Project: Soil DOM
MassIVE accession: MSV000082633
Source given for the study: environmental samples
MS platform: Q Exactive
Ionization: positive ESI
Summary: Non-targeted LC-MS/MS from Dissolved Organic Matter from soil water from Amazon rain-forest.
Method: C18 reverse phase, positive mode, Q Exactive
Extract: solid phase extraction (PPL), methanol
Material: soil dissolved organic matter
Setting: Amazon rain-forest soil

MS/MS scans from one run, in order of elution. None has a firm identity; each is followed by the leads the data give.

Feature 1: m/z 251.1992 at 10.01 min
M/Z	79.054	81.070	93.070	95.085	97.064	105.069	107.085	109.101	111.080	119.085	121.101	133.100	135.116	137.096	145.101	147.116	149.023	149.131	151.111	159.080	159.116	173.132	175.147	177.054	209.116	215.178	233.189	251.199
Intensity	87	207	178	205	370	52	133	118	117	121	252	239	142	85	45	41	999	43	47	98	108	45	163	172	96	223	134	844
ion	C6H7+	C6H9+	C7H9+	C7H11+	C6H9O+	C8H9+	C8H11+	C8H13+	C7H11O+	C9H11+	C9H13+	C10H13+	C10H15+	C9H13O+	-	C11H15+	-	C11H17+	C10H15O+	-	-	C13H17+ (loss of C3H10O2)	C13H19+ (loss of C3H8O2)	-	-	C16H23+ (loss of 2 H2O)	C16H25O+ (loss of H2O)	C16H27O2+ precursor
Call: The ion is C16H27O2+.

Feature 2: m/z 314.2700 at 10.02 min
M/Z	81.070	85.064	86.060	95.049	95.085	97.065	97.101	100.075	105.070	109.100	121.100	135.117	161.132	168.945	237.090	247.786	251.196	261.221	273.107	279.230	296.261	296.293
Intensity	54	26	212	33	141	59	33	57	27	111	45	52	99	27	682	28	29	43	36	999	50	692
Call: Low-mass fragments fit 109.100 C8H13+, 100.075 C5H10NO+, 97.065 C6H9O+, 95.085 C7H11+, 86.060 C4H8NO+, 81.070 C6H9+. Formula: undetermined. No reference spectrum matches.

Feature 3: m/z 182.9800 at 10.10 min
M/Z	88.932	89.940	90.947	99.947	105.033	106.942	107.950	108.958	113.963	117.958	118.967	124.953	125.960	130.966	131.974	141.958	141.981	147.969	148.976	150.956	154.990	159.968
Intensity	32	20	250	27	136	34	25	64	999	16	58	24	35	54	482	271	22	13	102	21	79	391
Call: Likely inorganic or metal-containing ion.

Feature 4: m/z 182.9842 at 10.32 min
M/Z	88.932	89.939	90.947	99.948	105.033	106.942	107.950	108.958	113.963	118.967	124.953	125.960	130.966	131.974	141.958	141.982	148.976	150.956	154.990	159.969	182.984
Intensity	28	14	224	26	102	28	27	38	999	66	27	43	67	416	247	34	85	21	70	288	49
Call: Likely inorganic or metal-containing ion.

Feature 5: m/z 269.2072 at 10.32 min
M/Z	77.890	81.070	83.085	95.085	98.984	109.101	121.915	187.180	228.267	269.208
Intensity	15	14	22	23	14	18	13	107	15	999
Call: The ion is C14H30NaO3+. This ion alone may not settle the call.

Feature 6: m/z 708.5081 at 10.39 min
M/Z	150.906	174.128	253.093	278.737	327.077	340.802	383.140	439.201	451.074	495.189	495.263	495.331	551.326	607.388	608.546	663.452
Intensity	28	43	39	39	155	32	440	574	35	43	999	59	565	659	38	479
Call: Precursor loses C2H7N to 663.452. Candidate ion formulas, none certain: C44H71NO4P+ (81% of fragment height). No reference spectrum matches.

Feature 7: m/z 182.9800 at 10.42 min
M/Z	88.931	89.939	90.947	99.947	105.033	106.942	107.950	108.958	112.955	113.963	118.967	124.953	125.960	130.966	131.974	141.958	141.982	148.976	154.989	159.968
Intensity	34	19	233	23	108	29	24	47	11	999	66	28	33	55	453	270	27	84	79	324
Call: Likely inorganic or metal-containing ion.

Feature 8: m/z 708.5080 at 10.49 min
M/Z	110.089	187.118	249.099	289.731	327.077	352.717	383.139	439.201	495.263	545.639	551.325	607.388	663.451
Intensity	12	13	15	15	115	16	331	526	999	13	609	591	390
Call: Precursor loses C2H7N to 663.451. Candidate ion formulas, none certain: C44H71NO4P+ (89% of fragment height). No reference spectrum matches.
